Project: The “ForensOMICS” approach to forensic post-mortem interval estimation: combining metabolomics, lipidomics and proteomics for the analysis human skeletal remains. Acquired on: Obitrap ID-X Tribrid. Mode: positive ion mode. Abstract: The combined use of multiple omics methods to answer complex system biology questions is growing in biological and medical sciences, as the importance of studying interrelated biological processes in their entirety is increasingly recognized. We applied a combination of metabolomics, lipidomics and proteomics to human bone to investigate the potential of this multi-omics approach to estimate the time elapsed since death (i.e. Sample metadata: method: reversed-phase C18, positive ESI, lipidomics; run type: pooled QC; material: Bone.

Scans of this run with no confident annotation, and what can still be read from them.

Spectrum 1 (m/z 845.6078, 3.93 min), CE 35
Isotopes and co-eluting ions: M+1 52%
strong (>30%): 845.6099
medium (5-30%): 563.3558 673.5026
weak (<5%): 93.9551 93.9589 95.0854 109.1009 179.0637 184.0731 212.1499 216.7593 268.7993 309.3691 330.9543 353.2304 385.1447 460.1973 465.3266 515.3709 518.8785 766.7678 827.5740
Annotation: By mass alone: 109.1009 C8H13+, 95.0854 C7H11+. Formula: undetermined. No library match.

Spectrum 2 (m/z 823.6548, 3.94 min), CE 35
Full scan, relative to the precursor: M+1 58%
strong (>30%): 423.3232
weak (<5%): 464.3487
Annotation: Tentative composition C54H88NaO4+.

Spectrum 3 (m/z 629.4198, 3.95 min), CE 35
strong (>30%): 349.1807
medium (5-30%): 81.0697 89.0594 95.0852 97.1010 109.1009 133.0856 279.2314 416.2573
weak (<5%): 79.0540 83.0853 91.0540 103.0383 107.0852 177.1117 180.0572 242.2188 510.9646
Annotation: By mass alone: 133.0856 C6H13O3+, 109.1009 C8H13+, 97.1010 C7H13+, 95.0852 C7H11+, 89.0594 C4H9O2+, 81.0697 C6H9+. Formula: undetermined. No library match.

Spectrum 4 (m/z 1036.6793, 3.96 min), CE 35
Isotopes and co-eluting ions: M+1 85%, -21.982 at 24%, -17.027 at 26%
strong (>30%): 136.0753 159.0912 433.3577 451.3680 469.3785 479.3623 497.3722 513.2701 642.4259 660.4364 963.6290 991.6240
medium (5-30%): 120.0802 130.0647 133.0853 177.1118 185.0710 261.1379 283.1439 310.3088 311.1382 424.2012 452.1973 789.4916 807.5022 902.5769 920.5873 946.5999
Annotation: By mass alone: 159.0912 C10H11N2+, 136.0753 C8H10NO+, 133.0853 C6H13O3+, 130.0647 C9H8N+, 120.0802 C8H10N+. Formula: undetermined. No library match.

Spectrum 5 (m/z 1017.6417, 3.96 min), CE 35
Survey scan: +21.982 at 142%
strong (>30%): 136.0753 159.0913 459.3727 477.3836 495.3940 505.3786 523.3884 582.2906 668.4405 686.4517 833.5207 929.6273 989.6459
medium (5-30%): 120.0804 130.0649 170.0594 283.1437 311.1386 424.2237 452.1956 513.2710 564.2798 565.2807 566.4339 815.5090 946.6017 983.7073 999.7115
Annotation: Precursor loses CO to 989.6459. By mass alone: 159.0913 C10H11N2+, 136.0753 C8H10NO+, 130.0649 C9H8N+, 120.0804 C8H10N+. Formula: undetermined. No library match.

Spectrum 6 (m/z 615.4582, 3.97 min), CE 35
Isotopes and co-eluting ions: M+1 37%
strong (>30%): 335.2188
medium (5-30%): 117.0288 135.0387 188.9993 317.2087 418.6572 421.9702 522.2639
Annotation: Tentative composition C36H64NaO6+.
Annotated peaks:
- 335.2188: C18H32NaO4+
- 317.2087: C18H30NaO3+

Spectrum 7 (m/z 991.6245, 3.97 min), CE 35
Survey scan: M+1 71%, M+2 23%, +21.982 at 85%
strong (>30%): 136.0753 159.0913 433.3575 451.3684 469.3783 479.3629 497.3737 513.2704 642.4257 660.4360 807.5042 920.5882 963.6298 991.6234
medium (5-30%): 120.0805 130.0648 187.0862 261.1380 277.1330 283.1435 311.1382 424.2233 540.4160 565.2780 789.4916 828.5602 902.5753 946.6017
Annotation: Tentative composition C58H83N6O8+.
Annotated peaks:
- 991.6234: C58H83N6O8+ (precursor)
- 963.6298: C57H83N6O7+
- 946.6017: C57H80N5O7+
- 920.5882: C55H78N5O7+
- 902.5753: C55H76N5O6+
- 828.5602: C49H74N5O6+
- 807.5042: C49H67N4O6+
- 789.4916: C49H65N4O5+
- 660.4360: C40H58N3O5+
- 642.4257: C40H56N3O4+
- 497.3737: C31H49N2O3+
- 479.3629: C31H47N2O2+
- 469.3783: C30H49N2O2+
- 451.3684: C30H47N2O+
- 433.3575: C30H45N2+
- 311.1382: C18H19N2O3+
- 283.1435: C17H19N2O2+
- 277.1330: C18H17N2O+
- 261.1380: C18H17N2+
- 187.0862: C11H11N2O+
- 159.0913: C10H11N2+
- 136.0753: C8H10NO+
- 130.0648: C9H8N+
- 120.0805: C8H10N+

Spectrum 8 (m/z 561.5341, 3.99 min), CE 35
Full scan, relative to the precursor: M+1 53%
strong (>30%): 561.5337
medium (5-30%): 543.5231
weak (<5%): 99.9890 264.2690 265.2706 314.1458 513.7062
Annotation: Tentative composition C36H69N2O2+.
Annotated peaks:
- 561.5337: C36H69N2O2+ (precursor)
- 543.5231: C36H67N2O+
Chance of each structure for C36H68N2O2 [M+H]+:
- 11% N-[4-[[(Z)-hexadec-9-enoyl]amino]butyl]hexadec-9-enamide, CCCCCCC=CCCCCCCCC(=O)NCCCCNC(=O)CCCCCCCC=CCCCCCC
- 89% other
